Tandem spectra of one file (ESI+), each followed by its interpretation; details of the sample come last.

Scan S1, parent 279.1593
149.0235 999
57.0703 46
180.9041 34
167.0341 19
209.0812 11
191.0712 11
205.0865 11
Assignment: [M+H]+ of C16H22O4; best candidate, uncertain: MEHP, CCCCC(CC)COC(=O)c1ccccc1C(=O)O. Class: Benzene and substituted derivatives.
Fragment ions: 149.0235 = C8H5O3+ loss of C8H18O | 57.0703 = C4H9+
Structure candidates for C16H22O4 [M+H]+, most likely first: MEHP, CCCCC(CC)COC(=O)c1ccccc1C(=O)O (65%) | Octyl hydrogen phthalate, CCCCCCCCOC(=O)c1ccccc1C(=O)O (4%) | other (31%)

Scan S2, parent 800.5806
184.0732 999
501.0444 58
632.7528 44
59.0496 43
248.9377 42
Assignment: Likely the lipid PC 36:3;O (C44H82NO9P, [M+H]+).
Fragment ions: 184.0732 = C5H15NO4P+ | 59.0496 = C3H7O+

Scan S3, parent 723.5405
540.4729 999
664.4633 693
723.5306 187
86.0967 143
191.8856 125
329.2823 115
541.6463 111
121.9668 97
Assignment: Ion formula C39H77N2NaO6P+; adduct and structure open. Another ion of the same compound would help confirm this.

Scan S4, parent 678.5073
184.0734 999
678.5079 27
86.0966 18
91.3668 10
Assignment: Likely formula C36H72NO8P ([M+H]+, ion C36H73NO8P+). Class: Glycerophospholipids.
Fragment ions: 678.5079 = C36H73NO8P+ precursor | 184.0734 = C5H15NO4P+

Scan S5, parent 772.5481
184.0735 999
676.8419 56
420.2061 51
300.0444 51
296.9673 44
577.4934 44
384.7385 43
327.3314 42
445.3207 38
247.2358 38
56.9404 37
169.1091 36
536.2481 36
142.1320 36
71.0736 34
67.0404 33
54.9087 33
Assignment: Likely the lipid PC 34:3;O (C42H78NO9P, [M+H]+).
Fragment ions: 577.4934 = C33H70O5P+ loss of C9H9NO4 | 184.0735 = C5H15NO4P+

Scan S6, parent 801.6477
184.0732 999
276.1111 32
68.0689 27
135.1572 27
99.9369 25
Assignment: Ion formula probably C45H90N2O7P+.
Fragment ions: 184.0732 = C5H15NO4P+

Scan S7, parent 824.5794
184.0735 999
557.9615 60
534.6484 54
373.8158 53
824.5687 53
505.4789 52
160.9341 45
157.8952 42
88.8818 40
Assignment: Likely formula C46H82NO9P ([M+H]+, ion C46H83NO9P+). Class: Glycerophospholipids.
Fragment ions: 505.4789 = C37H61+ | 184.0735 = C5H15NO4P+

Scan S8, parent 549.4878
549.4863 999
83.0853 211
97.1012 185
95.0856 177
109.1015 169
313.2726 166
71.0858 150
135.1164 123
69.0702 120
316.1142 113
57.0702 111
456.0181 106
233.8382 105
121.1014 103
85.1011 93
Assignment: Ion formula probably C35H65O4+.
Fragment ions: 549.4863 = C35H65O4+ precursor | 313.2726 = C19H37O3+ | 135.1164 = C10H15+ | 121.1014 = C9H13+ | 109.1015 = C8H13+ | 97.1012 = C7H13+ | 95.0856 = C7H11+ | 85.1011 = C6H13+ | 83.0853 = C6H11+ | 71.0858 = C5H11+ | 69.0702 = C5H9+ | 57.0702 = C4H9+

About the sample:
Organism: Homo sapiens
Acquired on: Thermo Q Exactive Orbitrap
Material: prostate cancer cells
Genotype: THEM6 knockout 2 (CRISPR)
Extract: butanol-methanol 1:1
Strain: 22Rv1
Sample: condition: 22rv1_T6_KO2; chromatography: Reversed phase; Acquity CSH C18 (100 x 2.1mm, 1.7um)
Data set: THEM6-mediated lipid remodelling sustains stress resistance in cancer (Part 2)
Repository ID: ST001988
